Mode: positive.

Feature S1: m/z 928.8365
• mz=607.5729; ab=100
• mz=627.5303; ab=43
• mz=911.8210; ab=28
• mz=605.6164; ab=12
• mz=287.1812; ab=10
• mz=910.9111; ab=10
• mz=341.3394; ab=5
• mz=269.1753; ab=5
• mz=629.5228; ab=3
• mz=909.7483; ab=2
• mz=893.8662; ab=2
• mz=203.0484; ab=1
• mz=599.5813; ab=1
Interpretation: The ion is C59H110NO6+. Class: Glycerolipids. A better scan would help confirm this. RT 28.6 min.
Annotated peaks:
  269.1753 C15H25O4+
  287.1812 C22H23+
  607.5729 C42H73NO+•

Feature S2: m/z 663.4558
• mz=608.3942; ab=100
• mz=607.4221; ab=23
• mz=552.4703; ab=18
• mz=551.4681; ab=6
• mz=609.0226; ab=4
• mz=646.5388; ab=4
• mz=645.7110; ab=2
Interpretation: The ion is C42H64O4P+. A better scan would help confirm this. RT 28.5 min.

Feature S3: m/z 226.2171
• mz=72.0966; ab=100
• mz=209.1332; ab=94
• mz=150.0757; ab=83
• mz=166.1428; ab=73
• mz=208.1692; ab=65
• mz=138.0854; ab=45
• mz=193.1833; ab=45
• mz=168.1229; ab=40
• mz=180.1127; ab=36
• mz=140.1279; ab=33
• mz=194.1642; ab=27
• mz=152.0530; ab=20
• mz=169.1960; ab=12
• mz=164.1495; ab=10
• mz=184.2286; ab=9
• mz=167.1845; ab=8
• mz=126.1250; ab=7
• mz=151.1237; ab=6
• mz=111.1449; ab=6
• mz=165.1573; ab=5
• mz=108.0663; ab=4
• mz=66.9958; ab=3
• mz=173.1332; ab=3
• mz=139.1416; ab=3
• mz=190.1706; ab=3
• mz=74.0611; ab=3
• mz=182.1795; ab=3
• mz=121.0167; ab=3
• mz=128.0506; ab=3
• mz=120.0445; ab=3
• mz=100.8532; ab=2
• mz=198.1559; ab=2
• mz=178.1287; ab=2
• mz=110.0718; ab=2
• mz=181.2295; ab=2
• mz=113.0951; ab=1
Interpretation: Best ion formula, uncertain: C14H28NO+. A better scan would help confirm this. Some main peaks are unassigned, so the spectrum may be mixed. RT 28.7 min.

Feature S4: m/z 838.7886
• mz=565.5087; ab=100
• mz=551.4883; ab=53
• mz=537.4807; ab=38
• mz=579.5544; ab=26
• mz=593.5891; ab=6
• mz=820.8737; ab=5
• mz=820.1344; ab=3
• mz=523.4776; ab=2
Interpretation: The ion is C52H104NO6+. RT 28.5 min.

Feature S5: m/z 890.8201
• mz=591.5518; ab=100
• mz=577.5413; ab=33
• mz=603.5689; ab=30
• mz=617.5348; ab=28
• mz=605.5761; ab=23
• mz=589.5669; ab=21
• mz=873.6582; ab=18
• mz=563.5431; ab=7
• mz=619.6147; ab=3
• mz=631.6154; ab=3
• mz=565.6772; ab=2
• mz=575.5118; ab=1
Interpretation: Best ion formula, uncertain: C56H108NO6+. A better scan would help confirm this. RT 28.5 min.

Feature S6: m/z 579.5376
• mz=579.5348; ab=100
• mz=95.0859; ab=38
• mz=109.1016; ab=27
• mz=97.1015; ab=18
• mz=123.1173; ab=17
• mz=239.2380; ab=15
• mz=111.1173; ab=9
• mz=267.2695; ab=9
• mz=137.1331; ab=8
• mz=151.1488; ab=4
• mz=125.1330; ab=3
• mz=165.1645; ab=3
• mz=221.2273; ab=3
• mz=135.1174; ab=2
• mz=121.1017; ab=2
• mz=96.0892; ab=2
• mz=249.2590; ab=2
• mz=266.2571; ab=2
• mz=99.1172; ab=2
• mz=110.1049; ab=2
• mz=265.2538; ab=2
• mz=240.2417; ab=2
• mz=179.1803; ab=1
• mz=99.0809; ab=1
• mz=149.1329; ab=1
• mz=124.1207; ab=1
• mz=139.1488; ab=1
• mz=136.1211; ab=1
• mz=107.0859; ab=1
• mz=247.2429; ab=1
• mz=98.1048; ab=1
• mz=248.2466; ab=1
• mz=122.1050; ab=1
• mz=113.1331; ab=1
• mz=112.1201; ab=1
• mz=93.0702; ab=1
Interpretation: Best ion formula, uncertain: C37H71O4+. RT 28.7 min.
Annotated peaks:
  95.0859 C7H11+
  97.1015 C7H13+
  99.1172 C7H15+
  109.1016 C8H13+
  111.1173 C8H15+
  121.1017 C9H13+
  123.1173 C9H15+
  125.1330 C9H17+
  135.1174 C10H15+
  137.1331 C10H17+
  151.1488 C11H19+
  165.1645 C12H21+
  221.2273 C16H29+
  239.2380 C16H31O+
  249.2590 C18H33+
  265.2538 C18H33O+
  267.2695 C18H35O+
  579.5348 precursor

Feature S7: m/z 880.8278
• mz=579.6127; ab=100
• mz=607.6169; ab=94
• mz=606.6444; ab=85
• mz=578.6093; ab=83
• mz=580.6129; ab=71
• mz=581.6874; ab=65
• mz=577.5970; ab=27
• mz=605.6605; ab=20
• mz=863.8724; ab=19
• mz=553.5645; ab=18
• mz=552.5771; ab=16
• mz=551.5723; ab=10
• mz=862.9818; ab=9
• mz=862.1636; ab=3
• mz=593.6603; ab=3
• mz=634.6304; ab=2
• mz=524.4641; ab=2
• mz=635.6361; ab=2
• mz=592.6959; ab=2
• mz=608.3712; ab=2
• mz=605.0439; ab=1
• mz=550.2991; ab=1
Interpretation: Best ion formula, uncertain: C55H108NO6+. The selected precursor is its M+2 isotope peak. RT 28.6 min.

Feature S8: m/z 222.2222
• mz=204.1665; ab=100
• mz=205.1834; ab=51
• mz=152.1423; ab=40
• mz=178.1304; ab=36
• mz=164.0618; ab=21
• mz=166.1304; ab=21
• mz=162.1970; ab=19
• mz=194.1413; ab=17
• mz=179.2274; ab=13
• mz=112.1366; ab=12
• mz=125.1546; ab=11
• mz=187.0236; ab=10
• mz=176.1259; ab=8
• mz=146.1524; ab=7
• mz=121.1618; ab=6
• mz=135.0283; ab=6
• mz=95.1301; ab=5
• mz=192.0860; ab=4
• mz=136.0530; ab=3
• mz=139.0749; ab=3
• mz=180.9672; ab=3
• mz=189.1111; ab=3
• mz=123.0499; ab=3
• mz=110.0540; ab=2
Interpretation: Best ion formula, uncertain: C15H28N+. A better scan would help confirm this. Some main peaks are unassigned, so the spectrum may be mixed. RT 28.5 min.

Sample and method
Organism: Homo sapiens
MS platform: LTQ Orbitrap Velos
Strain: HEK293T-ACE2
Time: 24 h
Material: cells
Treatment: SARS-CoV-2 infection (USA-WA1/2020)
Project: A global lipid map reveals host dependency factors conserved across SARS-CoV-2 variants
